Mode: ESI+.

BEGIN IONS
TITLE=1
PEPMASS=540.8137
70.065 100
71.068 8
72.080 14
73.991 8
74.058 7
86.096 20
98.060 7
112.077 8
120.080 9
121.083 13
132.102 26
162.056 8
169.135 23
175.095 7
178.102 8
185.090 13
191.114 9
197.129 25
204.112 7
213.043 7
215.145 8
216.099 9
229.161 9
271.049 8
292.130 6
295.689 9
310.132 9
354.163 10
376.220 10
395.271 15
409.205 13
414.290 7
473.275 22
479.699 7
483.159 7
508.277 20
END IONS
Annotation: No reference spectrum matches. No formula scored well. Small ions: 132.102 C6H14NO2+, 98.060 C5H8NO+, 72.080 C4H10N+, 70.065 C4H8N+. Often a marker: 70.065 (proline immonium); isomers are possible. tR 11.6 min.

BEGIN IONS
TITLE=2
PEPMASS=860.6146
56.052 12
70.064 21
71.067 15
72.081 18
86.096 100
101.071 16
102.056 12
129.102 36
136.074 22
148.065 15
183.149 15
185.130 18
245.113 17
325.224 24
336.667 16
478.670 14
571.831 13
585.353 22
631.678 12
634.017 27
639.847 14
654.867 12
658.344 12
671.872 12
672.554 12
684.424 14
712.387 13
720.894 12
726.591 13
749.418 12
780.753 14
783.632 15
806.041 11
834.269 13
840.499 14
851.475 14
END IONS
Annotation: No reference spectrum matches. No formula scored well. Small ions: 129.102 C6H13N2O+, 101.071 C4H9N2O+, 86.096 C5H12N+, 72.081 C4H10N+. Often a marker: 86.096 (leucine or isoleucine immonium); isomers are possible. tR 11.6 min.

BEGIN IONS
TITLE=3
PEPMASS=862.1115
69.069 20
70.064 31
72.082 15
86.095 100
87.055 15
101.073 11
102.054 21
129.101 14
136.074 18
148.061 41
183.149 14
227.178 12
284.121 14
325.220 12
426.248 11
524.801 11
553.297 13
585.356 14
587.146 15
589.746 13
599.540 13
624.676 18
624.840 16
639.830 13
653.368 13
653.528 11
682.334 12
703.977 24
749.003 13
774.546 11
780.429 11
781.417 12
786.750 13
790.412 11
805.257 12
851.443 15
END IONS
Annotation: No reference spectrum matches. No formula scored well. Small ions: 148.061 C5H10NO4+, 87.055 C3H7N2O+. tR 11.6 min.

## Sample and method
Species: Pseudomonas aeruginosa
Mass spectrometer: timsTOF Pro
Preparation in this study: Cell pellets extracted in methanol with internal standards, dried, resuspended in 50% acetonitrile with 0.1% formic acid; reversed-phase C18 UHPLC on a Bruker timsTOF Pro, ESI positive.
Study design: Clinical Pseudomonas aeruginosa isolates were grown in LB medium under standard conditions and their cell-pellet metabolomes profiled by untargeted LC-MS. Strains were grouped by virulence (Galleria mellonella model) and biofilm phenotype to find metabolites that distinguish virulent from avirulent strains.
Extract: methanol
Material: bacterial cell pellet
Method: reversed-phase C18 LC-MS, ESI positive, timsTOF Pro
Strain: isolate ZG8510487
Time: grown to OD600 about 2
Medium: LB medium
Data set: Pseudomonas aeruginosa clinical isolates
